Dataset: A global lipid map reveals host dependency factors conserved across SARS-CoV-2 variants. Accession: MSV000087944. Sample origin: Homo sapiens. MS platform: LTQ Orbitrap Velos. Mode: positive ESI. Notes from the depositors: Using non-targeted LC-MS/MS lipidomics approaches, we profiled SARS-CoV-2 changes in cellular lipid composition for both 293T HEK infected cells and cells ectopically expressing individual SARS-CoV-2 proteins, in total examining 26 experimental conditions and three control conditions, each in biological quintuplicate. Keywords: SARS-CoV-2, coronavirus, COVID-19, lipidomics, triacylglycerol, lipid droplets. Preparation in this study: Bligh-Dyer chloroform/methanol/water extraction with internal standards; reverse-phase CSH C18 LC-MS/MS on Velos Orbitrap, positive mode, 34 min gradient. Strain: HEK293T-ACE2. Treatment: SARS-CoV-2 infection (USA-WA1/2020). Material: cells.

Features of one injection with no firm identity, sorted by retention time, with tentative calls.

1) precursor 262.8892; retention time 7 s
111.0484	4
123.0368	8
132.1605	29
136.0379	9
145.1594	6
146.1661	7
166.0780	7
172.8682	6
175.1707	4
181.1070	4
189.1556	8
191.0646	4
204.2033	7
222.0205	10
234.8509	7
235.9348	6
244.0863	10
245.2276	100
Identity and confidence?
No confident match or formula.

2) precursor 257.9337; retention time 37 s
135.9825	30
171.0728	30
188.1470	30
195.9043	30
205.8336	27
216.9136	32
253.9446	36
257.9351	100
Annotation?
Reads as inorganic or metal-containing ion. Confidence 0.65.

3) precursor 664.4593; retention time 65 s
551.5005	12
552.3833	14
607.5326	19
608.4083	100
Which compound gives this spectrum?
Candidate ion formulas, none certain: C41H62NO6+ (score 0.19, explains 52%).

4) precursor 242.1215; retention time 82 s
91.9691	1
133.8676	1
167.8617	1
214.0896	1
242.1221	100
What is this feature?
Tentative composition C12H20NO2S+.

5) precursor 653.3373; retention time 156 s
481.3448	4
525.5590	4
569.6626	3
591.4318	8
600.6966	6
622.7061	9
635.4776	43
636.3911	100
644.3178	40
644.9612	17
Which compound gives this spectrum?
Tentative composition C28H54NaO15+. Another ion of the same compound would help confirm this.

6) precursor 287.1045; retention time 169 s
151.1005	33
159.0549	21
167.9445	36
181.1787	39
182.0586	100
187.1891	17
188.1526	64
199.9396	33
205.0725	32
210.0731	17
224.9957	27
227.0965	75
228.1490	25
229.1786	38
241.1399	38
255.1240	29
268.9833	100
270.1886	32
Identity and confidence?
No confident match or formula.

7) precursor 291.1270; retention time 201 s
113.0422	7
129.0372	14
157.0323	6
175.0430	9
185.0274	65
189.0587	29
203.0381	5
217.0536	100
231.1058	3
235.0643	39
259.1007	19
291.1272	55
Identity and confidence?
Tentative composition C13H23O5S+. Confidence 0.66.
Peak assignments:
- 113.0422 C6H9S+
- 129.0372 C6H9OS+
- 157.0323 C7H9O2S+
- 175.0430 C7H11O3S+
- 189.0587 C8H13O3S+
- 203.0381 C8H11O4S+ loss of C5H12O
- 217.0536 C9H13O4S+ loss of C4H10O
- 235.0643 C9H15O5S+ loss of C4H8
- 259.1007 C12H19O4S+ loss of CH4O
- 291.1272 C13H23O5S+ (precursor)

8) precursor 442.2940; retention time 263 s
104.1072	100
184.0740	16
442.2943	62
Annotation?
Low-mass fragments fit 104.1072 C5H14NO+. Possible markers: 104.1072 (choline). Candidate ion formulas, none certain: C20H45NO7P+ (score 0.46, explains 94%).

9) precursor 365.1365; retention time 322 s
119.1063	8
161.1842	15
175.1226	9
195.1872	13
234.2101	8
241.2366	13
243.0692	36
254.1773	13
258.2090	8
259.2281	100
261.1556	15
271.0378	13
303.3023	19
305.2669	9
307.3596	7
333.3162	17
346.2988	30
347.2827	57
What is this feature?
Tentative composition C20H22NaO5+. Another ion of the same compound would help confirm this. Much of the strong signal is not assigned to this ion.

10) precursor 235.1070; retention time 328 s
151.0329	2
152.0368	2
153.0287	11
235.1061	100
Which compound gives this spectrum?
Tentative composition C13H17N2S+. The selected precursor is its M+2 isotope peak.

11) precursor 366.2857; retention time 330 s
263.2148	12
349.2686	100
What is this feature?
Tentative composition C18H40NO6+. A better scan would help confirm this. Much of the strong signal is not assigned to this ion.

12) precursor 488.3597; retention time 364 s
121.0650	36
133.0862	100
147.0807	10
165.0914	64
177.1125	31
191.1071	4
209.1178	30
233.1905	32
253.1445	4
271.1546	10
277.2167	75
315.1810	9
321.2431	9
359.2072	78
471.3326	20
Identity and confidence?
[M+NH4]+ of C26H46O7, probably CC(C)(C)CC(C)(C)c1ccc(OCCOCCOCCOCCOCCOCCO)cc1. Class: Benzene and substituted derivatives. Confidence 0.73.
Structure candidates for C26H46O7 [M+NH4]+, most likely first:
- CC(C)(C)CC(C)(C)c1ccc(OCCOCCOCCOCCOCCOCCO)cc1 (0.73)
- not listed (0.27)
Peak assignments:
- 121.0650 C8H9O+
- 147.0807 C10H11O+
- 165.0914 C10H13O2+
- 209.1178 C12H17O3+
- 233.1905 C16H25O+ (*CCOc1ccc(C(C)(C)CC(C)(C)C)cc1)
- 271.1546 C14H23O5+
- 315.1810 C16H27O6+
- 359.2072 C18H31O7+ (*c1ccc(OCCOCCOCCOCCOCCOCCO)cc1)
- 471.3326 C26H47O7+ loss of NH3

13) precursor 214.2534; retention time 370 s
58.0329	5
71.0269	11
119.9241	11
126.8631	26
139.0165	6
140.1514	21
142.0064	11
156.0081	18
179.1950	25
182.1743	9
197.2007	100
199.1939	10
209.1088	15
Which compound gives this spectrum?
Tentative composition C14H32N+. Much of the strong signal is not assigned to this ion.

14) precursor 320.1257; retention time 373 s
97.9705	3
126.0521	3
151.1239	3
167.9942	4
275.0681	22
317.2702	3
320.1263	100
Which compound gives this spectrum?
Neutral losses: C2H7N to 275.0681. Candidate ion formulas, none certain: C16H22N3S2+ (score 0.55, explains 61%). Assuming C16H22N3S2+: main product ions: 275.0681 C14H15N2S2+, 167.9942 C7H6NS2+, 151.1239 C9H15N2+.

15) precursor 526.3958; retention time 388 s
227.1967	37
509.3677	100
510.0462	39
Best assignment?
Tentative composition C26H56NO9+.

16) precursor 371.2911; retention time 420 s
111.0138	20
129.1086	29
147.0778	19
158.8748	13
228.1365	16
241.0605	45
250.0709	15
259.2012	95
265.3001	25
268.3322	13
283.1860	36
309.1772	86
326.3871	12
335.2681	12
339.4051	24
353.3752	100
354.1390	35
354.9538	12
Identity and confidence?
Composition C20H39N2O4+; not identified further. Another ion of the same compound would help confirm this. Much of the strong signal is not assigned to this ion.

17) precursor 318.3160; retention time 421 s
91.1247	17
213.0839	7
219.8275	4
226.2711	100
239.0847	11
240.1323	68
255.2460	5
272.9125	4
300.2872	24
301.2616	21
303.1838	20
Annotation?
Tentative composition C22H40N+. Much of the strong signal is not assigned to this ion.

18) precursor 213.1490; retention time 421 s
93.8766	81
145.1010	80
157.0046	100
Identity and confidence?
Composition C12H21O3+; not identified further. A better scan would help confirm this.

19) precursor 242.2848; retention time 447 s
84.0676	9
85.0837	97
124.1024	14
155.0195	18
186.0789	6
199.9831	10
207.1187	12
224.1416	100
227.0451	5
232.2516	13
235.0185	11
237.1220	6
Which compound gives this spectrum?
Tentative composition C16H36N+. Much of the strong signal is not assigned to this ion.

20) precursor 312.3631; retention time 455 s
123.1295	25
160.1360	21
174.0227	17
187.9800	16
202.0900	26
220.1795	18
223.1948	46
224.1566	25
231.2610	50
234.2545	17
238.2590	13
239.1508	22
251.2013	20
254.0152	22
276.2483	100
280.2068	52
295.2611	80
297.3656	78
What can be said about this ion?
Tentative composition C21H46N+. A better scan would help confirm this. Much of the strong signal is not assigned to this ion.

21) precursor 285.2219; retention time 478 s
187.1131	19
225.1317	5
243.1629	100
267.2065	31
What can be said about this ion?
Composition C20H29O+; not identified further. A better scan would help confirm this. Much of the strong signal is not assigned to this ion.

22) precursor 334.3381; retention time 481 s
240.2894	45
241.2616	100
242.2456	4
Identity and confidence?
Tentative composition C23H42N+. The selected precursor is its M+2 isotope peak.

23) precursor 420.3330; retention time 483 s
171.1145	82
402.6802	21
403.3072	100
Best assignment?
Tentative composition C22H46NO6+. A better scan would help confirm this. Much of the strong signal is not assigned to this ion.

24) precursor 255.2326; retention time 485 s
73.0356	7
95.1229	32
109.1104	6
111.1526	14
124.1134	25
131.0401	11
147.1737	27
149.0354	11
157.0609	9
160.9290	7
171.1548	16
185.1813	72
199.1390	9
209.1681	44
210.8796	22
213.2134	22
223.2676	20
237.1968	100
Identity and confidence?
Composition C16H31O2+; not identified further. A better scan would help confirm this. Much of the strong signal is not assigned to this ion.

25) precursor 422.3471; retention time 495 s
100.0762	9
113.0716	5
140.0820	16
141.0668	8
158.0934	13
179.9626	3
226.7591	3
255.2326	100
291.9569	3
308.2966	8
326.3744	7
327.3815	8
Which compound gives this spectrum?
Tentative composition C22H48NO6+. A better scan would help confirm this.
